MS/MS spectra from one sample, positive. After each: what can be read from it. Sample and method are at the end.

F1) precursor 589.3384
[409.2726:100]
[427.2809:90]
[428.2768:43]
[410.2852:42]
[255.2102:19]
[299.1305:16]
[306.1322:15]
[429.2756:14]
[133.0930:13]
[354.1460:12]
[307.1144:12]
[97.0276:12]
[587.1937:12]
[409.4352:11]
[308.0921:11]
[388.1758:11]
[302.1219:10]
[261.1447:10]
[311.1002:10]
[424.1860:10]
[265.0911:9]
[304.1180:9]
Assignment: Losses from the precursor: C6H10O5 to 427.2809, C6H12O6 to 409.2726. Elutes at 842 s.

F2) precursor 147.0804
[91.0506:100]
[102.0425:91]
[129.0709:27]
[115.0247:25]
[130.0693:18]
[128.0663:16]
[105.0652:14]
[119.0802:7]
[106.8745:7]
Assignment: Likely formula C10H10O ([M+H]+, ion C10H11O+). Much of the strong signal is not assigned to this ion. Elutes at 857 s.

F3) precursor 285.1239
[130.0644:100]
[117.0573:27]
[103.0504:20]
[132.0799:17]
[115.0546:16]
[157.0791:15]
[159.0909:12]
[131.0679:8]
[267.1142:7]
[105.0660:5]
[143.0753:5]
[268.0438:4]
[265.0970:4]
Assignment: Likely formula C16H16N2O3 ([M+H]+, ion C16H17N2O3+). Elutes at 836 s.
Peak formulas, by exact mass: 267.1142 C16H15N2O2+; 159.0909 C10H11N2+; 132.0799 C9H10N+; 130.0644 C9H8N+; 115.0546 C9H7+; 105.0660 C3H9N2O2+; 103.0504 C3H7N2O2+

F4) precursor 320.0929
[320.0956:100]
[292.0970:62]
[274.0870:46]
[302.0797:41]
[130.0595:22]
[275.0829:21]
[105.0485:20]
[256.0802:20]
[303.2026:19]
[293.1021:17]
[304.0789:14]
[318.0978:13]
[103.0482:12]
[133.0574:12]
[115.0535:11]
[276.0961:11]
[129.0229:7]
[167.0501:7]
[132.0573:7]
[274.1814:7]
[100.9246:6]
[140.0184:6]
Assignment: Candidate ion formulas, none certain: C11H18N3O6S+ 0.09. Losses from the precursor: H2O to 302.0797, CO to 292.0970, CH2O2 to 274.0870. Low-mass fragments fit 103.0482 C3H7N2O2+. Elutes at 879 s.

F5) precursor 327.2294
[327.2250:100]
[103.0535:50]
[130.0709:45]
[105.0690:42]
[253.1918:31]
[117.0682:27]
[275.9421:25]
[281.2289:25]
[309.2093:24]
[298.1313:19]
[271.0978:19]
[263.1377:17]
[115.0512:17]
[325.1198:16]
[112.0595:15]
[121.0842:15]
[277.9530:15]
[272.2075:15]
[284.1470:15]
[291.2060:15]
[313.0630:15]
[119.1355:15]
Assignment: Losses from the precursor: 2 H2O to 291.2060. Low-mass fragments fit 121.0842 C5H13O3+. Elutes at 882 s.

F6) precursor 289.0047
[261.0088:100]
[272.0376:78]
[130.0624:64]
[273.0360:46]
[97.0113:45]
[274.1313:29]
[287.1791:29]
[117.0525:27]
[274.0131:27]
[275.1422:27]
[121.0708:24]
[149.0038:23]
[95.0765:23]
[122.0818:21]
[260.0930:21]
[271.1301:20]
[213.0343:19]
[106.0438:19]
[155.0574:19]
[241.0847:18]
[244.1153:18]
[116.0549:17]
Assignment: Losses from the precursor: CO to 261.0088. Elutes at 867 s.

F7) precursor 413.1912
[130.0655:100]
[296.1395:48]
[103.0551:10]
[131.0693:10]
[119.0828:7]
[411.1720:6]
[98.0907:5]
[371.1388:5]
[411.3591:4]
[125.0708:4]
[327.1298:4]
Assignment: Candidate ion formulas, none certain: C23H29N2O3S+ 0.11. Elutes at 878 s.

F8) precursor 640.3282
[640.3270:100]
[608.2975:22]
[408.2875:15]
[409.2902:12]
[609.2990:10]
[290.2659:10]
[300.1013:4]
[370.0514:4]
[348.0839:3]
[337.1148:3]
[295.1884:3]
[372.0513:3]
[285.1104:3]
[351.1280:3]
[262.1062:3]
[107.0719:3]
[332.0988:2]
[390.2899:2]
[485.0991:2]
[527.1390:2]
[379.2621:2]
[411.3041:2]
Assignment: Candidate ion formulas, none certain: C39H46NO7+ 0.13. Losses from the precursor: CH4O to 608.2975. Elutes at 873 s.

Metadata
Source: Bacteria (unidentified marine isolate)
MS platform: micrOTOF-Q II
Material: bacterial culture extract
Medium: A1 liquid medium
Method: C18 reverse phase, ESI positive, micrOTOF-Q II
Extract: ethyl acetate
Insecticidal activity class: C
Dataset: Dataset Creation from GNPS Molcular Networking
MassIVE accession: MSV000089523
